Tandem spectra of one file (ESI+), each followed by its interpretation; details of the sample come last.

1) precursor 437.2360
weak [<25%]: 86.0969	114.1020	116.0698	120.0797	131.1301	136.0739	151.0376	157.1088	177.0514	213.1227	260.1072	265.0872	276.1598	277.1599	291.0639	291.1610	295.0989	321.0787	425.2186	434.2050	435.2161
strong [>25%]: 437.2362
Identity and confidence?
Small ions: 157.1088 C6H13N4O+, 131.1301 C5H15N4+, 86.0969 C5H12N+. No confident formula. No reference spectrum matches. Retention 3.5 min.

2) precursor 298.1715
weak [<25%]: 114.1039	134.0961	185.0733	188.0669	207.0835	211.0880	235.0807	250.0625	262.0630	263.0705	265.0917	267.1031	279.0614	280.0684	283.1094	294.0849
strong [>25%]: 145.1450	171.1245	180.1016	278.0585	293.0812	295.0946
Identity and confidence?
Small ions: 171.1245 C7H15N4O+, 145.1450 C6H17N4+. No confident formula. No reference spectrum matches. Retention 3.5 min.

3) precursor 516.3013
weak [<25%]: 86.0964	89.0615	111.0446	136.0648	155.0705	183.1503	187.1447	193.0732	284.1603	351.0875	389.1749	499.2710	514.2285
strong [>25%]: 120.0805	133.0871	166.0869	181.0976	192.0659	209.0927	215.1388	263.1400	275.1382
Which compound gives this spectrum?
Small ions: 133.0871 C6H13O3+, 120.0805 C8H10N+, 111.0446 C6H7O2+, 86.0964 C5H12N+. Commonly read as 133.0871 (polyethylene glycol unit), 120.0805 (phenylalanine immonium), 86.0964 (leucine or isoleucine immonium), though other structures fit. No confident formula. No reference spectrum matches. Retention 3.6 min.

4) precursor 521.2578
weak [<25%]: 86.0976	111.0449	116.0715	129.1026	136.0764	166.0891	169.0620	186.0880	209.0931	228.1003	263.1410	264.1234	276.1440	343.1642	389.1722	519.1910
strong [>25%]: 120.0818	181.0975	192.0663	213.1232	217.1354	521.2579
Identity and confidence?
Small ions: 136.0764 C8H10NO+, 129.1026 C6H13N2O+, 120.0818 C8H10N+, 116.0715 C5H10NO2+, 111.0449 C6H7O2+. Commonly read as 136.0764 (tyrosine immonium), 120.0818 (phenylalanine immonium), though other structures fit. No confident formula. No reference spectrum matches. Retention 3.6 min.

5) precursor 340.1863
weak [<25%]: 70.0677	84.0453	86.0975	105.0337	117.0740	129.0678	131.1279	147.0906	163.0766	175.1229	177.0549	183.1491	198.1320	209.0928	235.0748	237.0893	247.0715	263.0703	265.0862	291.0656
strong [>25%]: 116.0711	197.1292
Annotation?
Small ions: 116.0711 C5H10NO2+, 84.0453 C4H6NO+. No confident formula. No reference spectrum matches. Retention 3.6 min.

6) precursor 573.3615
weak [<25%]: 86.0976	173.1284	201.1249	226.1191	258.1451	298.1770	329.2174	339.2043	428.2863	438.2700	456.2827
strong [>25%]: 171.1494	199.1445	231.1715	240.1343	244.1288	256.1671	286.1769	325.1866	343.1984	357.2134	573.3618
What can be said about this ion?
Best ion formula, uncertain: C26H49N6O8+. Retention 3.7 min.
Fragment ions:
573.3618 C26H49N6O8+ precursor
456.2827 C21H38N5O6+ loss of C5H11NO2
428.2863 C20H38N5O5+ loss of C6H11NO3
357.2134 C16H29N4O5+
343.1984 C15H27N4O5+
339.2043 C16H27N4O4+
298.1770 C14H24N3O4+
286.1769 C13H24N3O4+
258.1451 C11H20N3O4+
256.1671 C12H22N3O3+
240.1343 C11H18N3O3+
231.1715 C11H23N2O3+
226.1191 C10H16N3O3+
201.1249 C9H17N2O3+
199.1445 C10H19N2O2+
173.1284 C8H17N2O2+
171.1494 C9H19N2O+
86.0976 C5H12N+

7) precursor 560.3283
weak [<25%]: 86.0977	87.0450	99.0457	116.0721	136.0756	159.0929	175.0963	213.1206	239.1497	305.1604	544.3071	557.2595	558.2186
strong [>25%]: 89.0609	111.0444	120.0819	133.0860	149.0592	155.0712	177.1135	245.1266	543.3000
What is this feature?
Small ions: 155.0712 C8H11O3+, 120.0819 C8H10N+, 111.0444 C6H7O2+, 87.0450 C4H7O2+. Commonly read as 120.0819 (phenylalanine immonium), though other structures fit. No confident formula. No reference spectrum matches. Retention 3.7 min.

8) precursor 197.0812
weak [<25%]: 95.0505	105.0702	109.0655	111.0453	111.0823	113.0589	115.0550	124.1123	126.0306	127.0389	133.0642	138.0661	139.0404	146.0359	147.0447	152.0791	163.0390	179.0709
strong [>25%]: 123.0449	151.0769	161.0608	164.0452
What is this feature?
Best ion formula, uncertain: C10H13O4+. The call may need more than this one scan. Retention 3.7 min.
Fragment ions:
179.0709 C10H11O3+ loss of H2O
163.0390 C9H7O3+ loss of CH6O
161.0608 C10H9O2+ loss of 2 H2O
147.0447 C9H7O2+ loss of CH6O2
133.0642 C9H9O+ loss of CH2O2 + H2O
127.0389 C6H7O3+ loss of C4H6O
123.0449 C7H7O2+ loss of C3H6O2
115.0550 C9H7+ loss of CH6O4
111.0453 C6H7O2+ loss of C4H6O2
109.0655 C7H9O+ loss of C3H4O3
105.0702 C8H9+ loss of C2H4O4
Candidates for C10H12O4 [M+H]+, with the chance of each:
Phlorisobutyrophenone, CC(C)C(=O)c1c(O)cc(O)cc1O 0.18
1-(2,4,6-trihydroxyphenyl)butan-1-one, CCCC(=O)c1c(O)cc(O)cc1O 0.06
1-(2,4,6-trihydroxyphenyl)butan-2-one, CCC(=O)Cc1c(O)cc(O)cc1O 0.04
2',4',5'-Trihydroxybutyrophenone, CCCC(=O)c1cc(O)c(O)cc1O 0.03
1-(2,4-dihydroxy-6-methoxyphenyl)propan-1-one, CCC(=O)c1c(O)cc(O)cc1OC 0.03
none of these 0.66

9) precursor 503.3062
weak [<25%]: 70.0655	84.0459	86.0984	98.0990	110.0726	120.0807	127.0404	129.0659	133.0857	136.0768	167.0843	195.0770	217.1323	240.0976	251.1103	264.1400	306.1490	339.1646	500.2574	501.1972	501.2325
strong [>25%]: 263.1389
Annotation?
Small ions: 136.0768 C8H10NO+, 129.0659 C5H9N2O2+, 120.0807 C8H10N+, 70.0655 C4H8N+. Commonly read as 70.0655 (proline immonium), though other structures fit. No confident formula. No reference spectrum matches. Retention 3.7 min.

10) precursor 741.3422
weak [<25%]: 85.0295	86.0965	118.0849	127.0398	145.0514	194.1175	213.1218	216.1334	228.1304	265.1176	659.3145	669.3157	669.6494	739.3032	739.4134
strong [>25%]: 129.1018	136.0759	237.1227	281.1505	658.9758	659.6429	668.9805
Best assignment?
Small ions: 127.0398 C6H7O3+, 86.0965 C5H12N+. Commonly read as 86.0965 (leucine or isoleucine immonium), though other structures fit. No confident formula. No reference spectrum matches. Retention 3.7 min.

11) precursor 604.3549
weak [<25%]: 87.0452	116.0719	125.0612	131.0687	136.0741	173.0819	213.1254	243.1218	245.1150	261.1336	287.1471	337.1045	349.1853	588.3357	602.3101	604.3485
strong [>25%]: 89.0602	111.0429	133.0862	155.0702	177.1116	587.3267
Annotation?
Losses from the precursor: NH3 to 587.3267. Small ions: 89.0602 C4H9O2+. Commonly read as 89.0602 (polyethylene glycol unit), though other structures fit. No confident formula. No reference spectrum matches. Retention 3.8 min.

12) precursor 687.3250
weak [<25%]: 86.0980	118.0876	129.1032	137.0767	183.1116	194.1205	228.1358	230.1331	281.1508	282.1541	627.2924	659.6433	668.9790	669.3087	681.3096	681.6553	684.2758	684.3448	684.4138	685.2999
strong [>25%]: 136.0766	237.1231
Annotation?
Small ions: 136.0766 C8H10NO+, 129.1032 C6H13N2O+. Commonly read as 136.0766 (tyrosine immonium), though other structures fit. No confident formula. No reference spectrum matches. Retention 3.8 min.

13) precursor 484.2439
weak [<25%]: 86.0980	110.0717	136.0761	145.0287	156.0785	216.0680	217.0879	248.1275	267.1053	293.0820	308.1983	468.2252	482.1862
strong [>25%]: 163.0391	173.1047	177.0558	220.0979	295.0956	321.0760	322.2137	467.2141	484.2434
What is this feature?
Tentatively Caffeoyl,feruloyl-spermidine, COc1cc(C=CC(=O)NCCCCNCCCNC(=O)C=Cc2ccc(O)c(O)c2)ccc1O (C26H33N3O6, [M+H]+). Retention 3.8 min.
Fragment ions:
484.2434 C26H34N3O6+ precursor
468.2252 C26H32N2O6+•
322.2137 C17H28N3O3+ loss of C9H6O3
308.1983 C16H26N3O3+ loss of C10H8O3
295.0956 C16H13N3O3+•
293.0820 C18H13O4+ loss of C8H21N3O2
220.0979 C12H14NO3+
216.0680 C15H8N2+•
177.0558 C10H9O3+
163.0391 C9H7O3+
145.0287 C9H5O2+
136.0761 C8H10NO+
110.0717 C5H8N3+
Candidates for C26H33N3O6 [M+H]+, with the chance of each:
Caffeoyl,feruloyl-spermidine, COc1cc(C=CC(=O)NCCCCNCCCNC(=O)C=Cc2ccc(O)c(O)c2)ccc1O 0.55
COc1cc(C=CC(=O)NCCCCN(CCCN)C(=O)C=Cc2ccc(O)c(O)c2)ccc1O (in silico) 0.03
none of these 0.42

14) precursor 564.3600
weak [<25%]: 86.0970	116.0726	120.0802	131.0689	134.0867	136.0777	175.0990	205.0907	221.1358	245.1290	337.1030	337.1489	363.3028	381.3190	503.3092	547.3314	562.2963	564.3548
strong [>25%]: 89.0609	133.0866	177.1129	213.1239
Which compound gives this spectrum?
[M+NH4]+ of C24H50O13: dodecaethylene glycol, OCCOCCOCCOCCOCCOCCOCCOCCOCCOCCOCCOCCO. Likely class: Organooxygen compounds. A better scan would help confirm this. Retention 3.8 min.
Fragment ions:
564.3548 C24H54NO13+ precursor
547.3314 C24H51O13+ loss of NH3
503.3092 C22H47O12+ from *OCCOCCOCCOCCOCCOCCOCCOCCOCCOCCOCCO
177.1129 C8H17O4+ from *CCOCCOCCOCCO
133.0866 C6H13O3+ from *CCOCCOCCO
89.0609 C4H9O2+ from *CCOCCO
Candidates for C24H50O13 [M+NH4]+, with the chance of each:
dodecaethylene glycol, OCCOCCOCCOCCOCCOCCOCCOCCOCCOCCOCCOCCO 0.90
none of these 0.10

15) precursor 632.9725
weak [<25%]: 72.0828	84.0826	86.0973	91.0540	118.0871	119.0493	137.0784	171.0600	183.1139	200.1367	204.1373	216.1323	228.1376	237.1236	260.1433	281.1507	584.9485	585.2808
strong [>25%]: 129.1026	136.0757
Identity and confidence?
Small ions: 129.1026 C6H13N2O+, 118.0871 C5H12NO2+, 86.0973 C5H12N+. No confident formula. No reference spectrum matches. Retention 3.8 min.

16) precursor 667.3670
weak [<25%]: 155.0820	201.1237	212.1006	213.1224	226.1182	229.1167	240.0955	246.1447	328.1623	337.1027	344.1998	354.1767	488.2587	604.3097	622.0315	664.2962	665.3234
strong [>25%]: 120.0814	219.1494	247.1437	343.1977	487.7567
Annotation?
Small ions: 155.0820 C7H11N2O2+, 120.0814 C8H10N+. Commonly read as 120.0814 (phenylalanine immonium), though other structures fit. No confident formula. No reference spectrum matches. Retention 3.8 min.

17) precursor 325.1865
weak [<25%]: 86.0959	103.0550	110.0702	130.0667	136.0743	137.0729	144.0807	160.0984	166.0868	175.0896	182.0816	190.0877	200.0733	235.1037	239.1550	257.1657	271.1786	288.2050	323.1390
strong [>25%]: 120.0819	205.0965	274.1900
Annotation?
Small ions: 144.0807 C10H10N+, 103.0550 C8H7+, 86.0959 C5H12N+. No confident formula. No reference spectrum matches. Retention 3.8 min.

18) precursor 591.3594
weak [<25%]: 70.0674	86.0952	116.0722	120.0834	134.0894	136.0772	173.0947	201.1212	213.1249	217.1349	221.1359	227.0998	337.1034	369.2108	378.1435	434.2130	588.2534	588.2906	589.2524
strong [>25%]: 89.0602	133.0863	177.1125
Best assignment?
[M+H]+ of C26H54O14, probably HO-PEG13-OH, OCCOCCOCCOCCOCCOCCOCCOCCOCCOCCOCCOCCOCCO. Likely class: Organooxygen compounds. Retention 3.9 min.
Fragment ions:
177.1125 C8H17O4+ from *CCOCCOCCOCCO
133.0863 C6H13O3+ from *CCOCCOCCO
89.0602 C4H9O2+ from *CCOCCO
Candidates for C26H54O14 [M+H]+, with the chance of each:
HO-PEG13-OH, OCCOCCOCCOCCOCCOCCOCCOCCOCCOCCOCCOCCOCCO 0.85
none of these 0.15

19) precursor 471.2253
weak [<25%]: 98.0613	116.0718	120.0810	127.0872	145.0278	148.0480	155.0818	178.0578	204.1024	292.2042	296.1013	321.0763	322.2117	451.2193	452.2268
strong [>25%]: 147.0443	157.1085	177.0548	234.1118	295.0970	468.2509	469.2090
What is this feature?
Losses from the precursor: HF to 451.2193. Small ions: 157.1085 C6H13N4O+, 127.0872 C6H11N2O+, 120.0810 C8H10N+. Commonly read as 120.0810 (phenylalanine immonium), though other structures fit. No confident formula. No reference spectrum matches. Retention 3.9 min.

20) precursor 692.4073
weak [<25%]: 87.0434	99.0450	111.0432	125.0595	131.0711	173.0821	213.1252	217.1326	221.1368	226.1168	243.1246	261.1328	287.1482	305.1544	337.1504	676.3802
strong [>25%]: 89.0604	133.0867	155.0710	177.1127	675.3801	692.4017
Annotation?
Ion C30H62NO16+, likely [M+NH4]+ of C30H58O16; structure open. Retention 3.9 min.
Fragment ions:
692.4017 C30H62NO16+ precursor
676.3802 C29H58NO16+ loss of CH4
675.3801 C30H59O16+ loss of NH3
337.1504 C14H25O9+
305.1544 C21H21O2+
261.1328 C12H21O6+
243.1246 C12H19O5+
177.1127 C8H17O4+
173.0821 C8H13O4+
155.0710 C8H11O3+
133.0867 C6H13O3+
131.0711 C6H11O3+
125.0595 C7H9O2+
99.0450 C5H7O2+
89.0604 C4H9O2+
87.0434 C4H7O2+
Candidates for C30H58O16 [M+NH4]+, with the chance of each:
OCCOCCOCCOCCOCCOCCOC1COC2C(OCCOCCOCCOCCOCCOCCO)COC12 (in silico) 0.08
O=C(O)CCCCC(=O)OCCOCCOCCOCCOCCOCCOCCOCCOCCOCCOCCOCCO 0.04
O=C(CCCCC(=O)OCCOCCOCCOCCOCCOCCO)OCCOCCOCCOCCOCCOCCO (in silico) 0.03
none of these 0.85

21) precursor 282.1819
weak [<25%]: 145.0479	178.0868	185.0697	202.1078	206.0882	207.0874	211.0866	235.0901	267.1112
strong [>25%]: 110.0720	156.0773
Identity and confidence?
Tentatively His-C8:0, CCCCCCCC(=O)NC(Cc1ncc[nH]1)C(=O)O (C14H23N3O3, [M+H]+). Likely class: Carboxylic acids and derivatives. Retention 3.9 min.
Fragment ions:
178.0868 C10H12NO2+ loss of C4H12N2O
156.0773 C6H10N3O2+ loss of C8H14O
110.0720 C5H8N3+ loss of C9H16O3
Candidates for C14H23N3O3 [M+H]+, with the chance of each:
His-C8:0, CCCCCCCC(=O)NC(Cc1ncc[nH]1)C(=O)O 0.56
3-(1H-imidazol-5-yl)-2-(octanoylamino)propanoic acid, CCCCCCCC(=O)NC(Cc1cnc[nH]1)C(=O)O 0.07
none of these 0.37

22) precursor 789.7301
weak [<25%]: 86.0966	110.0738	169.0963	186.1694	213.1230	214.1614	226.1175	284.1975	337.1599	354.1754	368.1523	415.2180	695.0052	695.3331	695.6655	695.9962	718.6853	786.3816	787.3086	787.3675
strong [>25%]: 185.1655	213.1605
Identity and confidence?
Small ions: 86.0966 C5H12N+. Commonly read as 86.0966 (leucine or isoleucine immonium), though other structures fit. No confident formula. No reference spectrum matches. Retention 4.0 min.

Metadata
Source given for the study: food metagenome
Instrument: maXis
Study design: A survey of commercially available and homemade beverages (beer, wine, spirits, coffee, tea, milk, juices, soda, kombucha) profiled by untargeted LC-MS/MS for a global foodomics reference. Samples are different beverage types without designed replicates or interventions.
Beverage category: beer
Extract: ethanol extraction
Material: Ballast Point Russian Imperial Stout-9.8% ABV
Method: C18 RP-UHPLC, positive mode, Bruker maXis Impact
Dataset: GFOP beverage
MassIVE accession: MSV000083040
